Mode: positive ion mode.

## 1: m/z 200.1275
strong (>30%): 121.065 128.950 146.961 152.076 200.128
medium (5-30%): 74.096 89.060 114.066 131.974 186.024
Best ion formula, uncertain: C10H18NO3+. Elutes at 2.5 min.

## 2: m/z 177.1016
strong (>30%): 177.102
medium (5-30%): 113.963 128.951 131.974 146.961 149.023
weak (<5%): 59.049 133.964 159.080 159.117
Ion C10H13N2O+, likely [M+H]+ of C10H12N2O; structure open. Elutes at 2.5 min.

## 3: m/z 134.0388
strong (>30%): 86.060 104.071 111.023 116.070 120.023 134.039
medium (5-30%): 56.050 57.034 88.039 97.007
Low-mass fragments fit 57.034 C3H5O+, 56.050 C3H6N+. Elutes at 2.5 min.

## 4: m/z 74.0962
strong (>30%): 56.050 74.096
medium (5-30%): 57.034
Best ion formula, uncertain: C4H12N+. May be an in-source fragment. Elutes at 2.5 min.

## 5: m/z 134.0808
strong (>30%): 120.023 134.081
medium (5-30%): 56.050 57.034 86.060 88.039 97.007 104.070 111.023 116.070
Mass differences fit H2O to 116.070, CH2O to 104.070, C2H6O to 88.039. Low-mass fragments fit 116.070 C5H10NO2+, 104.070 C4H10NO2+, 88.039 C3H6NO2+, 86.060 C4H8NO+, 57.034 C3H5O+, 56.050 C3H6N+. Elutes at 2.5 min.

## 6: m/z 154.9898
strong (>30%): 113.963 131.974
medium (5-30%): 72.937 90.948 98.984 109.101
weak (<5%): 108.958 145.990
Reads as inorganic or metal-containing ion. Estimated probability 0.80. Elutes at 2.5 min.

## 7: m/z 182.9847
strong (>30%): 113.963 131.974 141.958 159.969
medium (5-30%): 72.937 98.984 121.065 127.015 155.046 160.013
Reads as iron adduct ion (FeC5H7N2O2+). Estimated probability 0.93. Elutes at 2.5 min.

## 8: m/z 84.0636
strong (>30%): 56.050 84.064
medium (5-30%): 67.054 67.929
Ion C4H7N2+, likely [M+H]+ of C4H6N2; structure open. The selected precursor is its M+1 isotope peak. Estimated probability 0.88. Elutes at 2.5 min.

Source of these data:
Instrument: Q Exactive HF
Sample metadata: material: river surface water; extract: solid-phase extraction (HLB disk), acetonitrile/water 10:90; method: LC-HRMS Q Exactive HF, positive mode; setting: river, Luxembourg monitoring
Title: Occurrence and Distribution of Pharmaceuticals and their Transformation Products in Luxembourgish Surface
